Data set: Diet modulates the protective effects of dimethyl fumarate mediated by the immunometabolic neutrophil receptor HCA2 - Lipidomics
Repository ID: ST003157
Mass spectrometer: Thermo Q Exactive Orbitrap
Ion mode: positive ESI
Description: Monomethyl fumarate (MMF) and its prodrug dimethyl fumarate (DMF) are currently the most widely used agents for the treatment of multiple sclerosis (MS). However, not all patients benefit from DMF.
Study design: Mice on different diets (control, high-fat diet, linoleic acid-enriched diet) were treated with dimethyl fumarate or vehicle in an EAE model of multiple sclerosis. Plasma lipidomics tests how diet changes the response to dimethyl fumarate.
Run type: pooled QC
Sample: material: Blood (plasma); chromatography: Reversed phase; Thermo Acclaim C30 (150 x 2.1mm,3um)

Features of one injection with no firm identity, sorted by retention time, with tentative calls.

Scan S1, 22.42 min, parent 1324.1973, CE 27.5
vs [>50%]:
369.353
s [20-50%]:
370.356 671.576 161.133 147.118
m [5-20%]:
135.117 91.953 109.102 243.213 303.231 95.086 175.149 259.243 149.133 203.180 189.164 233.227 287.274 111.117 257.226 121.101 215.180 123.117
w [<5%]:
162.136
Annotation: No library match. Formula: undetermined. Small ions: 161.133 C12H17+, 147.118 C11H15+, 135.117 C10H15+. The spectrum may be mixed.

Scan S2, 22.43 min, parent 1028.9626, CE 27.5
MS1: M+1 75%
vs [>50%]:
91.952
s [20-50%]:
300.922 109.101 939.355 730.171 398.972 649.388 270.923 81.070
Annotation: The ion is C66H126NO6+. A better scan would help confirm this. Much of the strong signal is not assigned to this ion.

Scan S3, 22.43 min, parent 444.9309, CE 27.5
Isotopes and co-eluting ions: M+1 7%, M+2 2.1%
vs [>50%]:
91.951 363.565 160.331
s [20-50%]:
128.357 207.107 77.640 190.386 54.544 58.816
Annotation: Likely inorganic or metal-containing ion. A better scan would help confirm this.

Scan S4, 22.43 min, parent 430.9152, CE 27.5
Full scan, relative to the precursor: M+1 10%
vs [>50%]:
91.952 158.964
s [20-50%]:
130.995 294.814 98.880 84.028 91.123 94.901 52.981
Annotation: Likely inorganic or metal-containing ion.

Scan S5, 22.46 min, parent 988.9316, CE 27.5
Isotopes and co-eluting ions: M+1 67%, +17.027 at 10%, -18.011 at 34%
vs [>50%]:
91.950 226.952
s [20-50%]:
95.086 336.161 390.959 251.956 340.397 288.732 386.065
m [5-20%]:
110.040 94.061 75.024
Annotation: Ion formula probably C63H122NO6+. A better scan would help confirm this. Much of the strong signal is not assigned to this ion.

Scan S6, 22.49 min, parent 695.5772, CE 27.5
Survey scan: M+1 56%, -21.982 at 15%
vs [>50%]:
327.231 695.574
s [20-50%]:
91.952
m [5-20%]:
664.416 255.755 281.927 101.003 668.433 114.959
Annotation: Ion formula probably C47H76NaO2+. This ion alone may not settle the call.

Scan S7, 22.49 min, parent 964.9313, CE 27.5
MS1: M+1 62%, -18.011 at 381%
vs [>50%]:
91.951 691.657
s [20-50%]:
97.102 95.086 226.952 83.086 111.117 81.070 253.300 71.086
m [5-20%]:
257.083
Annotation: Ion formula probably C61H122NO6+. A better scan would help confirm this.

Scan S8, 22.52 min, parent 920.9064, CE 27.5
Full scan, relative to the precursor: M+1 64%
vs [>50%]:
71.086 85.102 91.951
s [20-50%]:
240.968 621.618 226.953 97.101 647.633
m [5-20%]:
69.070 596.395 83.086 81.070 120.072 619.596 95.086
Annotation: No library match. Formula: undetermined. Small ions: 97.101 C7H13+, 85.102 C6H13+, 71.086 C5H11+.

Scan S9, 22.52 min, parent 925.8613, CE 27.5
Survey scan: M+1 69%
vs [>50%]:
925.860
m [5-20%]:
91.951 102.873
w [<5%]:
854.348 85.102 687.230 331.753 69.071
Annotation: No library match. Formula: undetermined. Small ions: 85.102 C6H13+, 69.071 C5H9+.

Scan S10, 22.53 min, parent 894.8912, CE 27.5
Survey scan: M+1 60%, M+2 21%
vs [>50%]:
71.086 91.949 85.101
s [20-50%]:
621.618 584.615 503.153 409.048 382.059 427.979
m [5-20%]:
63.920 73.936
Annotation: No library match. Formula: undetermined. Small ions: 85.101 C6H13+, 71.086 C5H11+.

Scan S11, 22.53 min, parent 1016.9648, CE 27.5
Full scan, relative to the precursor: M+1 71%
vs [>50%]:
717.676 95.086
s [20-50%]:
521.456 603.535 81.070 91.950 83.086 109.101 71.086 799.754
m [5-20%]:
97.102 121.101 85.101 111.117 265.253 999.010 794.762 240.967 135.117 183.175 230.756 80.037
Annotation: Ion formula probably C65H126NO6+.

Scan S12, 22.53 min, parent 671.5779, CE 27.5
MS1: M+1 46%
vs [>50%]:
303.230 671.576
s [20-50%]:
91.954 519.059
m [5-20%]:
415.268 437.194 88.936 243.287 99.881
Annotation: Ion formula probably C47H75O2+. A better scan would help confirm this.

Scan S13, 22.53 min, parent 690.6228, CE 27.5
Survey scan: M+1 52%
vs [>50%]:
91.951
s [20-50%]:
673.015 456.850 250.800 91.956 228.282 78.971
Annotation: Likely inorganic or metal-containing ion.

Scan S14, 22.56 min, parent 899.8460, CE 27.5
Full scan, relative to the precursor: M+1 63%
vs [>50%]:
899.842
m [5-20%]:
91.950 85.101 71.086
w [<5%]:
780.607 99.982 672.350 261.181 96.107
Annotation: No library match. Formula: undetermined. Small ions: 85.101 C6H13+, 71.086 C5H11+.

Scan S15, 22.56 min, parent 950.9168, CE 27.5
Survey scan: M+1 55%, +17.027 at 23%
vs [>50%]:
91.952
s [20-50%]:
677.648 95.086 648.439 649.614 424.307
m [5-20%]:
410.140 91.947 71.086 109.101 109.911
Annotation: Ion formula probably C60H120NO6+. A better scan would help confirm this.
